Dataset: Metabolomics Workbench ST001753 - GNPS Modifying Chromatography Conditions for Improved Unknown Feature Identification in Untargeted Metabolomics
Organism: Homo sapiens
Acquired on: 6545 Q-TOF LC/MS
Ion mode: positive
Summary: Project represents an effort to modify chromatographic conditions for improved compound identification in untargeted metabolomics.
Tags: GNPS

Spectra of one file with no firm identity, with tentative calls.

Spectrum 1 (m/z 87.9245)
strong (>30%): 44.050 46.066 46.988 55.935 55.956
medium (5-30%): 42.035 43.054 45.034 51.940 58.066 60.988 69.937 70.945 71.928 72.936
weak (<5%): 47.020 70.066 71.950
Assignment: Unknown.

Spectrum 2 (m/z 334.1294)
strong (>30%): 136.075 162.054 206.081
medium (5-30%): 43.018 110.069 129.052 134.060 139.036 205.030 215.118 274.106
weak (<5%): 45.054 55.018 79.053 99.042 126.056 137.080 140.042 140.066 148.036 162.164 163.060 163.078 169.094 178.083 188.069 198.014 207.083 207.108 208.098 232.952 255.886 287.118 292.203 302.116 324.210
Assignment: Fragments with one fitting formula: 136.075 C8H10NO+, 43.018 C2H3O+.

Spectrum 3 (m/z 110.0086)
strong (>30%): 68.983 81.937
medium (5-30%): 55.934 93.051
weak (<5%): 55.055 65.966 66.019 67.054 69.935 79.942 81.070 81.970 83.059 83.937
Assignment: Likely inorganic or metal-containing ion. Confidence 0.80.

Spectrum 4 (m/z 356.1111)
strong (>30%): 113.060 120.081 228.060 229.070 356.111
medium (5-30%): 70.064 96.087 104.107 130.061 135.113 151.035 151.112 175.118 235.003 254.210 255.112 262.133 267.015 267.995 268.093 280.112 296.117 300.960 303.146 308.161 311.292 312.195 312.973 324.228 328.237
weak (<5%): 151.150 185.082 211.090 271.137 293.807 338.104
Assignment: Fragments with one fitting formula: 151.112 C10H15O+, 113.060 C6H9O2+, 104.107 C5H14NO+, 70.064 C4H8N+.

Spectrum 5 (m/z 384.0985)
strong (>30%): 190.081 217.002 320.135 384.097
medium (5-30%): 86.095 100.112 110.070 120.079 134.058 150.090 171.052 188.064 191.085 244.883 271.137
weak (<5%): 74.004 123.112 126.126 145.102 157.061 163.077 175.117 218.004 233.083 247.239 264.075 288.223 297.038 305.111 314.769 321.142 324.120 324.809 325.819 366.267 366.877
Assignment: Tentative composition C17H19N3NaO4S+. Class: Benzimidazoles. Confidence 0.88.
Peak assignments: 100.112 C6H14N+; 110.070 C5H8N3+; 134.058 C6H9NNaO+; 145.102 C11H13+; 150.090 C9H12NO+; 171.052 C8H8N2NaO+; 188.064 C4H11N3NaO4+; 190.081 C6H12N3O4+; 320.135 C17H19N3NaO2+; 384.097 C17H19N3NaO4S+ (precursor)

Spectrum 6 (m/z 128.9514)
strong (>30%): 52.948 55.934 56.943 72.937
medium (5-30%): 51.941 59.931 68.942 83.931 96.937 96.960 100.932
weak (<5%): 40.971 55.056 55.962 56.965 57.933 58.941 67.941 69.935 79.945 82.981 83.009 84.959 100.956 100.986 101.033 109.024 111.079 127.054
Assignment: Likely inorganic or metal-containing ion. Confidence 0.80.

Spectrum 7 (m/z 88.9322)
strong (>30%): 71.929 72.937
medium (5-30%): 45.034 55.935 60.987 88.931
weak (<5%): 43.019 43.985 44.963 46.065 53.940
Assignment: Likely inorganic or metal-containing ion. Confidence 0.80.

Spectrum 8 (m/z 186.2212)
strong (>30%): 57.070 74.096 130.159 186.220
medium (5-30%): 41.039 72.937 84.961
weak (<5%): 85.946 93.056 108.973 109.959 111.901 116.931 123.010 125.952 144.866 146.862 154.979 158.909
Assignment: Tentative composition C12H28N+. This spectrum alone may not be enough to confirm it. Confidence 0.60.
Peak assignments: 41.039 C3H5+; 57.070 C4H9+; 74.096 C4H12N+; 130.159 C8H20N+; 186.220 C12H28N+ (precursor)

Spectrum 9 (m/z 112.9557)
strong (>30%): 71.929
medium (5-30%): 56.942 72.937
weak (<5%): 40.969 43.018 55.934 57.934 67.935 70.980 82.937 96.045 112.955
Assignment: Likely inorganic or metal-containing ion. Confidence 0.80.

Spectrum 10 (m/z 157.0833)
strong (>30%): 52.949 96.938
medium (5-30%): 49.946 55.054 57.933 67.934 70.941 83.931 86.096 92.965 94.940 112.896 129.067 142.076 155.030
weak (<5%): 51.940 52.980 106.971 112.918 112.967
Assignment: Likely inorganic or metal-containing ion. Confidence 0.80.

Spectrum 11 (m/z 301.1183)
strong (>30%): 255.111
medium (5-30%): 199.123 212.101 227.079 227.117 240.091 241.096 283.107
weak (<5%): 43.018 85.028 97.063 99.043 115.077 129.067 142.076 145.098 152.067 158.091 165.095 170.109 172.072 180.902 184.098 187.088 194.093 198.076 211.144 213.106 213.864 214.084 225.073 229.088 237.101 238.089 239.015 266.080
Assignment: Tentative composition C16H17N2O4+. This spectrum alone may not be enough to confirm it. Confidence 0.57.
Peak assignments: 199.123 C13H15N2+; 227.117 C14H15N2O+; 241.096 C14H13N2O2+; 255.111 C15H15N2O2+; 283.107 C16H15N2O3+

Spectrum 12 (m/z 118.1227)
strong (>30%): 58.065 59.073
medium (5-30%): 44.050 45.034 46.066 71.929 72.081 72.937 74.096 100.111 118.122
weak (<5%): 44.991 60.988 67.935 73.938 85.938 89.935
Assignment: [M+H]+ of C6H15NO, probably N,N-Diethylethanolamine, CCN(CC)CCO. Class: Organonitrogen compounds. Confidence 0.80.
Possible structures for C6H15NO [M+H]+ (probability): N,N-Diethylethanolamine, CCN(CC)CCO: 80%; none of these: 20%
Peak assignments: 44.050 C2H6N+; 45.034 C2H5O+; 46.066 C2H8N+; 58.065 C3H8N+; 72.081 C4H10N+; 74.096 C4H12N+; 100.111 C6H14N+; 118.122 C6H16NO+ (precursor)

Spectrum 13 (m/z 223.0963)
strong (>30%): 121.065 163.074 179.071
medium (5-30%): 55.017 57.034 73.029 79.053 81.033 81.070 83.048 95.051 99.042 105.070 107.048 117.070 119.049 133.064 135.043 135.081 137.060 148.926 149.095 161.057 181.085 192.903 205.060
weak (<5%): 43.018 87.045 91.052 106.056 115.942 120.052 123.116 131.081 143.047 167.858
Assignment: Likely formula C12H14O4 ([M+H]+, ion C12H15O4+). Confidence 0.74.
Peak assignments: 43.018 C2H3O+; 55.017 C3H3O+; 57.034 C3H5O+; 79.053 C6H7+; 81.033 C5H5O+; 81.070 C6H9+; 83.048 C5H7O+; 105.070 C8H9+; 117.070 C9H9+; 119.049 C8H7O+; 121.065 C8H9O+; 123.116 C9H15+; 133.064 C9H9O+; 135.043 C8H7O2+; 135.081 C9H11O+; 137.060 C8H9O2+; 149.095 C10H13O+; 163.074 C10H11O2+; 181.085 C10H13O3+

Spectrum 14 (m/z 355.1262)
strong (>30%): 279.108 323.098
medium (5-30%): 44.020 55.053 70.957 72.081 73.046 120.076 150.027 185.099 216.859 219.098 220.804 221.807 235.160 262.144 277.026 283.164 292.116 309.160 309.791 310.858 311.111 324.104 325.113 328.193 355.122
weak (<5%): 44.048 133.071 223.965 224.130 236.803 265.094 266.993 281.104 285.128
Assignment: Neutral losses: CH4O to 323.098. Fragments with one fitting formula: 72.081 C4H10N+.

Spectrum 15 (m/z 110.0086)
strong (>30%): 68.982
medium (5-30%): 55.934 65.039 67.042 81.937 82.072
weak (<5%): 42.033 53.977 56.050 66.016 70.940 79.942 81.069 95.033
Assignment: Likely inorganic or metal-containing ion. Confidence 0.80.
